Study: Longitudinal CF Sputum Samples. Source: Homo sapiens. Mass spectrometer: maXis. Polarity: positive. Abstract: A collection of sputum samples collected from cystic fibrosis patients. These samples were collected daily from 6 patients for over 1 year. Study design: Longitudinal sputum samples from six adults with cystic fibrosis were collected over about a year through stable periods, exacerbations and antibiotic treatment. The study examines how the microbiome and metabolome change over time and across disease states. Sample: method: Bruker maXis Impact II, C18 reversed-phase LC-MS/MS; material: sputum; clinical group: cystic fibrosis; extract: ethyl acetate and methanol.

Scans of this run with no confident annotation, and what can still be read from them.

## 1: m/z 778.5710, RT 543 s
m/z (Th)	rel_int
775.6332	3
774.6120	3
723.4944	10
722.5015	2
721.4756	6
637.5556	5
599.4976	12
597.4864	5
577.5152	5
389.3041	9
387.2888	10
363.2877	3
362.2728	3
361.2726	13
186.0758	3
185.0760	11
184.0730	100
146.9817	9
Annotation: Ion C45H81NO7P+, likely [M+H]+ of C45H80NO7P; structure open. Estimated probability 0.74.
Peak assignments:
- 361.2726 = C23H37O3+
- 387.2888 = C25H39O3+
- 389.3041 = C25H41O3+
- 577.5152 = C37H69O4+
- 637.5556 = C43H73O3+

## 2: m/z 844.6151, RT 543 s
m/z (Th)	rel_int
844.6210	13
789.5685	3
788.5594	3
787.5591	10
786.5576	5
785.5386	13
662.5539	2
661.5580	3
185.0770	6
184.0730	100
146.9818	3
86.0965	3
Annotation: Ion formula probably C48H88NNaO7P+. Estimated probability 0.52.
Peak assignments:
- 787.5591 = C45H81NaO7P+ (loss of C3H7N)
- 844.6210 = C48H88NNaO7P+ precursor

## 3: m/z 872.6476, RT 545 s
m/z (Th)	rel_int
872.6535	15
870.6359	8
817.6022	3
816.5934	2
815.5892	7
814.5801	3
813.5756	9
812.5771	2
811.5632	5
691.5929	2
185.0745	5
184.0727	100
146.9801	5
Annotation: Ion formula probably C52H91NO7P+. A better scan would help confirm this. Estimated probability 0.72.
Peak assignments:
- 813.5756 = C49H82O7P+ (loss of C3H9N)
- 815.5892 = C49H84O7P+ (loss of C3H7N)
- 872.6535 = C52H91NO7P+ precursor

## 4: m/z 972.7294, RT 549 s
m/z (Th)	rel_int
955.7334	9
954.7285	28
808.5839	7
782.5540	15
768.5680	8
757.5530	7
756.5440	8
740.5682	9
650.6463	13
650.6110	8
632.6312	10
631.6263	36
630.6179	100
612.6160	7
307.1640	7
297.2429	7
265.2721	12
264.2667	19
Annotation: Ion C54H102NO13+, likely [M+H]+ of C54H101NO13; structure open. Likely class: Sphingolipids. Estimated probability 0.84.
Peak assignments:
- 264.2667 = C18H34N+
- 297.2429 = C18H33O3+
- 630.6179 = C42H80NO2+
- 740.5682 = C42H78NO9+
- 756.5440 = C38H78NO13+
- 782.5540 = C44H78O11+•

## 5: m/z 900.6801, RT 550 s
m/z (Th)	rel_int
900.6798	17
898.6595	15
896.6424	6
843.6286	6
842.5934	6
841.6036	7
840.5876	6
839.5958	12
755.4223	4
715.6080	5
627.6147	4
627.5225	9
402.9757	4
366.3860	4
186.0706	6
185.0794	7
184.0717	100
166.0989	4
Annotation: A weak lead: PC 46:6, C54H96NO8P, [M+H-H2O]+. Estimated probability 0.58.
Peak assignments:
- 185.0794 = C9H13O4+
- 900.6798 = C54H95NO7P+ precursor

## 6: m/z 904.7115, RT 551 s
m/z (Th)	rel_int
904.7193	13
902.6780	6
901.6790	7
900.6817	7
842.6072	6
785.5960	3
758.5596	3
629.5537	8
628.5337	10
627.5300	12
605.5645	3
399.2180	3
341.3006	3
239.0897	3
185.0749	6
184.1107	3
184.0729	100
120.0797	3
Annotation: A weak lead: PC O-46:6, C54H98NO7P, [M+H]+. Estimated probability 0.63.

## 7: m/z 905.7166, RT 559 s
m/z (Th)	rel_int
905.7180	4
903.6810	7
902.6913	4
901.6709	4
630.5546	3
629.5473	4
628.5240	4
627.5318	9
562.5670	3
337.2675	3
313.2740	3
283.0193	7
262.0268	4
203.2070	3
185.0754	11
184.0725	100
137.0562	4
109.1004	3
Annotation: A weak lead: PC O-46:6, C54H98NO7P, [M+H]+. The selected precursor is its M+1 isotope peak. Estimated probability 0.67.

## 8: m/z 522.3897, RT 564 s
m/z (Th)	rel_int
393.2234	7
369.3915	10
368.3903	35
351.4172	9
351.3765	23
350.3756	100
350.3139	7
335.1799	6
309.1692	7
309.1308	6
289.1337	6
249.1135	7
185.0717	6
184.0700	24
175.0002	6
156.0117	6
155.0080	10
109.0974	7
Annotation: Composition C27H57NO6P+; not identified further. A better scan would help confirm this.

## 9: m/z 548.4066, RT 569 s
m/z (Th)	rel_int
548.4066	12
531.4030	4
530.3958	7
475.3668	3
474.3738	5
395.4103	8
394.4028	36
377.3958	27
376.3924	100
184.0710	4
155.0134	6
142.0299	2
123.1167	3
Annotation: Likely the lipid LPE O-24:2 (C29H58NO6P, [M+H]+). Estimated probability 0.81.
Peak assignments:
- 376.3924 = C26H50N+
- 394.4028 = C26H52NO+
- 530.3958 = C29H57NO5P+ (loss of H2O)
- 548.4066 = C29H59NO6P+ precursor

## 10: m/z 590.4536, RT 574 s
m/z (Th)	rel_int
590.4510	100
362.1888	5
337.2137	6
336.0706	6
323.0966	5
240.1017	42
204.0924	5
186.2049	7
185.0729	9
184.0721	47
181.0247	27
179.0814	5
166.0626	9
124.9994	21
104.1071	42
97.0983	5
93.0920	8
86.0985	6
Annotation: Ion C32H65NO6P+, likely [M+H]+ of C32H64NO6P; structure open. Estimated probability 0.87.
Peak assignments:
- 104.1071 = C5H14NO+
- 124.9994 = C2H6O4P+
- 166.0626 = C5H13NO3P+
- 181.0247 = C5H10O5P+
- 337.2137 = C16H34O5P+
- 590.4510 = C32H65NO6P+ precursor

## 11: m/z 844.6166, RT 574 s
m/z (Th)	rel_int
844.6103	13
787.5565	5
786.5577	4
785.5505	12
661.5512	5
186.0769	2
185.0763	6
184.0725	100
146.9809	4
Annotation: Ion formula probably C48H88NNaO7P+. Estimated probability 0.52.
Peak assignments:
- 787.5565 = C45H81NaO7P+ (loss of C3H7N)
- 844.6103 = C48H88NNaO7P+ precursor

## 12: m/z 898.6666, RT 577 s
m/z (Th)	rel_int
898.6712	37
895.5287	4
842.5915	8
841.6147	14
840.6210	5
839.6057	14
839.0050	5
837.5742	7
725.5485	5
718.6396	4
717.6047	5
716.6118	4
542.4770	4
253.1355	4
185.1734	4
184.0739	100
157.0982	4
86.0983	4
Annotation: Ion formula probably C54H93NO7P+.

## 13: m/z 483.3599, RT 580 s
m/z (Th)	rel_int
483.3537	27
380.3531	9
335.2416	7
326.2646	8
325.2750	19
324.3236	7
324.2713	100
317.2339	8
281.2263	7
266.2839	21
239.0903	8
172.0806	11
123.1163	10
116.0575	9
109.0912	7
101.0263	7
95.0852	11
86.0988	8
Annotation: Low-mass fragments fit 123.1163 C9H15+, 95.0852 C7H11+. Formula: undetermined. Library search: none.

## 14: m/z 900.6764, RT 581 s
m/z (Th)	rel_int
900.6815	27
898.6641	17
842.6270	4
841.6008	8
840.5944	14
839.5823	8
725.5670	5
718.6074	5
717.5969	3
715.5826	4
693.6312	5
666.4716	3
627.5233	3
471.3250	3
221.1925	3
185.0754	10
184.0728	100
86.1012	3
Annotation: Ion formula probably C52H96NNaO7P+. This ion alone may not settle the call. Estimated probability 0.77.

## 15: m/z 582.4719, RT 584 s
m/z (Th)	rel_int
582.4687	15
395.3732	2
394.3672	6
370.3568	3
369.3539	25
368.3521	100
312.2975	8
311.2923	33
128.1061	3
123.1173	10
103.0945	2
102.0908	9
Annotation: Ion formula probably C34H64NO6+. A better scan would help confirm this. Estimated probability 0.88.
Peak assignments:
- 102.0908 = C5H12NO+
- 123.1173 = C9H15+
- 311.2923 = C20H39O2+
- 368.3521 = C23H46NO2+
- 394.3672 = C25H48NO2+
- 582.4687 = C34H64NO6+ precursor

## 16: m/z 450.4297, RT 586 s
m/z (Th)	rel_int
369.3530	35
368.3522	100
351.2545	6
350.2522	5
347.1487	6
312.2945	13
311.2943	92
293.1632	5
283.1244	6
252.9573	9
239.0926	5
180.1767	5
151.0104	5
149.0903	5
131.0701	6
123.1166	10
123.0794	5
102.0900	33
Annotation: Low-mass fragments fit 131.0701 C6H11O3+, 123.1166 C9H15+. Formula: undetermined. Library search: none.

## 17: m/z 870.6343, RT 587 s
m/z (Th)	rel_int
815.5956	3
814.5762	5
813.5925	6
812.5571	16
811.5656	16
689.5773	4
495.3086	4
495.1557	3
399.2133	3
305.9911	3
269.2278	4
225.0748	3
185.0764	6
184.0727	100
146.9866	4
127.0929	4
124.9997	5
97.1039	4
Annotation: Ion formula probably C52H89NO7P+. Estimated probability 0.74.
Peak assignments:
- 124.9997 = C2H6O4P+
- 812.5571 = C48H79NO7P+ (loss of C4H10)

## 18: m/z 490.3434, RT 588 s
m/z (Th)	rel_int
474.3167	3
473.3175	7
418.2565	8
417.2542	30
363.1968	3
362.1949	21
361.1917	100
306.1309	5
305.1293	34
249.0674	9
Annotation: Ion formula probably C29H49NO3P+. Likely class: Benzene and substituted derivatives. A better scan would help confirm this. Estimated probability 0.77.
Possible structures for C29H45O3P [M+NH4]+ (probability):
- bis(2,4-ditert-butylphenyl) methyl phosphite, COP(Oc1ccc(C(C)(C)C)cc1C(C)(C)C)Oc1ccc(C(C)(C)C)cc1C(C)(C)C 0.29
- CC(C)(C)c1ccc(OP(C)(=O)Oc2ccc(C(C)(C)C)cc2C(C)(C)C)c(C(C)(C)C)c1 0.08
- other 0.63
Peak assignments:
- 249.0674 = C13H14O3P+
- 305.1293 = C17H22O3P+
- 361.1917 = C21H30O3P+
- 417.2542 = C25H38O3P+ (loss of C4H11N)
- 473.3175 = C29H46O3P+ (loss of NH3)

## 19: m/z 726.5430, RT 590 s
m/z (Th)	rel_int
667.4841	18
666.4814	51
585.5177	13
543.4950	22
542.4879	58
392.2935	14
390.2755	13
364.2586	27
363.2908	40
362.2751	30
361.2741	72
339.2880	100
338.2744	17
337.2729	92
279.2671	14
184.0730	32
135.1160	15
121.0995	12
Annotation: Ion formula probably C41H77NO7P+. Estimated probability 0.79.
Peak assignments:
- 135.1160 = C10H15+
- 279.2671 = C19H35O+
- 337.2729 = C21H37O3+
- 339.2880 = C21H39O3+
- 361.2741 = C23H37O3+
- 363.2908 = C26H37N+•
- 364.2586 = C18H39NO4P+
- 390.2755 = C20H41NO4P+
- 392.2935 = C27H38NO+
- 666.4814 = C38H69NO6P+ (loss of C3H8O)

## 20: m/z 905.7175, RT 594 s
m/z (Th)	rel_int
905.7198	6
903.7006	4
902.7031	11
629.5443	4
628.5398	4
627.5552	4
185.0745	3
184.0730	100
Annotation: A weak lead: PC O-46:6, C54H98NO7P, [M+H]+. The selected precursor is its M+1 isotope peak. Estimated probability 0.67.

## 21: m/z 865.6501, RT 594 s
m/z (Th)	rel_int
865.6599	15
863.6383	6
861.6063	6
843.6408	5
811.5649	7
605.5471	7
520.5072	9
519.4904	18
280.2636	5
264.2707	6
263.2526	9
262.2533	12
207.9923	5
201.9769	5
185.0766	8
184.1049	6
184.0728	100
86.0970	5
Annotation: A weak lead: PC 42:5, C50H90NO8P, [M+H]+. The selected precursor is its M+1 isotope peak. Estimated probability 0.57.

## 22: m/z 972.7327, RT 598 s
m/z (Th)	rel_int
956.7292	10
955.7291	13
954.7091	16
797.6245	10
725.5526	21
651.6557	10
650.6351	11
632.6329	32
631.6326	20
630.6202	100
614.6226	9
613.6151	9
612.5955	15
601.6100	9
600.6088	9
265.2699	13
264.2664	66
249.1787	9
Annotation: Composition C54H102NO13+; not identified further.

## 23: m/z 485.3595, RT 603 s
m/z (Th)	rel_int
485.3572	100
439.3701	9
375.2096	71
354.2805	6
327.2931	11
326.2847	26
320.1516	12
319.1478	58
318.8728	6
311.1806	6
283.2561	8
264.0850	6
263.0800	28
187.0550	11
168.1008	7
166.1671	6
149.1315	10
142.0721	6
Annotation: Low-mass fragments fit 149.1315 C11H17+. Formula: undetermined. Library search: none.

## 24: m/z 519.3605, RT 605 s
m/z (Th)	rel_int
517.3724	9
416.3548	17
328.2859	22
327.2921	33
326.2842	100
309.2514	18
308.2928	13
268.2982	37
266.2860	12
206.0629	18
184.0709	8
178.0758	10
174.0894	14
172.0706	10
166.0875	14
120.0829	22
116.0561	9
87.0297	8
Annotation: Ion C30H51N2O3S+, likely [M+H]+ of C30H50N2O3S; structure open. Likely class: Carboxylic acids and derivatives. Estimated probability 0.90.
Possible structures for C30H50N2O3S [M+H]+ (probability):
- CCCCCCCCC=CCCCCCCCCNC(CS)C(=O)NC(Cc1ccccc1)C(=O)O (in silico) 0.21
- other 0.79
Peak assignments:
- 120.0829 = C5H14NS+
- 206.0629 = C11H12NOS+
- 268.2982 = C18H38N+
- 308.2928 = C20H38NO+
- 326.2842 = C23H36N+
- 327.2921 = C23H37N+•

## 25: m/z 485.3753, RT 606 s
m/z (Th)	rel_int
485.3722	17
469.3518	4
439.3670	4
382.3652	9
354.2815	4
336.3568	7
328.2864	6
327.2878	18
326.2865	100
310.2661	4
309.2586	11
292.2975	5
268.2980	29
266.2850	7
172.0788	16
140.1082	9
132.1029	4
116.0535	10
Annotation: Formula candidates: C27H53N2O3S+ 0.20. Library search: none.
